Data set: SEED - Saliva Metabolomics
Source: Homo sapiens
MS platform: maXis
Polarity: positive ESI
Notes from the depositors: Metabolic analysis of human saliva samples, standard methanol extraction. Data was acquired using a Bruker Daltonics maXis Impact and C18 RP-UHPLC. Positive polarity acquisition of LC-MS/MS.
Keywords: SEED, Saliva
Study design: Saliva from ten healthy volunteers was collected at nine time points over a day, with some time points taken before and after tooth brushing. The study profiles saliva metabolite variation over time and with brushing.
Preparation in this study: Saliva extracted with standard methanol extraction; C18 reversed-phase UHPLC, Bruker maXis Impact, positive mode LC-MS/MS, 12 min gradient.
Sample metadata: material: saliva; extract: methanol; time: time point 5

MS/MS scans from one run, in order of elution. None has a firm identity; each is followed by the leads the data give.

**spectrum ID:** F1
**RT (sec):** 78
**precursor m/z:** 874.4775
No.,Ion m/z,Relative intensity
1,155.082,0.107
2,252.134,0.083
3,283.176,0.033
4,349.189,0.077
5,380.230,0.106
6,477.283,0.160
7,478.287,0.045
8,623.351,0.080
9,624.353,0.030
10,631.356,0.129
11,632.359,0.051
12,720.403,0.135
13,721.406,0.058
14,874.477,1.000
Small ions: 155.082 C7H11N2O2+.

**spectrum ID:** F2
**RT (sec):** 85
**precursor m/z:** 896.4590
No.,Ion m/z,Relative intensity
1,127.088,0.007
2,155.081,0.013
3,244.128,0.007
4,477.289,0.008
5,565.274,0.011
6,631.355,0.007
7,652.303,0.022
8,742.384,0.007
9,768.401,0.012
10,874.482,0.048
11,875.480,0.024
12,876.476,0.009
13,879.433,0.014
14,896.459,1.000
Losses from the precursor: NH3 to 879.433.

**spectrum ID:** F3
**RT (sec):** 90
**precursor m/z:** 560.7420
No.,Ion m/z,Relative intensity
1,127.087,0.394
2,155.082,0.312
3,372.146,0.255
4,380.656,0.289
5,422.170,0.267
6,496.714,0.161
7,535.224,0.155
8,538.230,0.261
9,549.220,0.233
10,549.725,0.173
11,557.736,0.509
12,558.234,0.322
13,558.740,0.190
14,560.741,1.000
Small ions: 155.082 C7H11N2O2+, 127.087 C6H11N2O+.

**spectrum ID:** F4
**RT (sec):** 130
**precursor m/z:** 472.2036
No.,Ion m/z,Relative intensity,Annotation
1,84.044,0.090,C4H6NO+
2,86.096,0.548,C5H12N+
3,87.055,0.133,C3H7N2O+
4,116.034,0.096,C4H6NO3+
5,133.061,1.000,C4H9N2O3+
6,134.063,0.076,
7,181.061,0.129,C8H9N2O3+
8,183.113,0.080,C9H15N2O2+
9,199.072,0.093,C8H11N2O4+
10,201.122,0.079,
11,227.066,0.111,C9H11N2O5+
12,229.119,0.181,C10H17N2O4+
13,246.145,0.141,C10H20N3O4+
14,294.142,0.194,
Tentative composition C19H30N5O9+. Confidence 0.61.
Structure candidates for C19H29N5O9 [M+H]+, most likely first: CC(C)CC(NC(=O)C(CC(=O)O)NC(=O)C1CCC(=O)N1)C(=O)NC(CC(N)=O)C(=O)O (in silico) (15%); other (85%)

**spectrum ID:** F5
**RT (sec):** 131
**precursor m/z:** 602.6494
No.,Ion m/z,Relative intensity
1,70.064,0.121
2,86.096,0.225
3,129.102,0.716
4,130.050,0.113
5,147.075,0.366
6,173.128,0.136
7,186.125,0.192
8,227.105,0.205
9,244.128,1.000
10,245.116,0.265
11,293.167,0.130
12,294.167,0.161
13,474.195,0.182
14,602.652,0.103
Small ions: 130.050 C5H8NO3+, 129.102 C6H13N2O+, 86.096 C5H12N+.

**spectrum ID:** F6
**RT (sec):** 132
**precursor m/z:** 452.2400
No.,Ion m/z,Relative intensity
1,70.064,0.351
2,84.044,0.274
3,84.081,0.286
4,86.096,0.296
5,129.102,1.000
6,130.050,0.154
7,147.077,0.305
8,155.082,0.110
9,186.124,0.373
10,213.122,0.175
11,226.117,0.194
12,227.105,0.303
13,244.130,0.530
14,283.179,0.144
Ranked ion formulas (unconfirmed): C22H34N3O7+ (83% of fragment height). Small ions: 155.082 C7H11N2O2+, 130.050 C5H8NO3+, 86.096 C5H12N+, 84.081 C5H10N+, 84.044 C4H6NO+.

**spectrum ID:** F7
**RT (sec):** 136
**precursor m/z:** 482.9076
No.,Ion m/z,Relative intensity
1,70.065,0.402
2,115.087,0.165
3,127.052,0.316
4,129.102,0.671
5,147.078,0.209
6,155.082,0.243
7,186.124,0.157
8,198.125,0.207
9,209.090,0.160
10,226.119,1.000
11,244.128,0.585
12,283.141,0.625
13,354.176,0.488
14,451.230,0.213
Small ions: 155.082 C7H11N2O2+, 115.087 C5H11N2O+, 70.065 C4H8N+.

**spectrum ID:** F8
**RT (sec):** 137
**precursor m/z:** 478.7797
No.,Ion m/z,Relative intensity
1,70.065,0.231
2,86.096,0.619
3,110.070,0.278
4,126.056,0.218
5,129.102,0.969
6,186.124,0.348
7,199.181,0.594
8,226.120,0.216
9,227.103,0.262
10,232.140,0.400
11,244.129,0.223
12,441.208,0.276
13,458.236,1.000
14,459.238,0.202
Small ions: 129.102 C6H13N2O+, 126.056 C6H8NO2+, 86.096 C5H12N+, 70.065 C4H8N+.
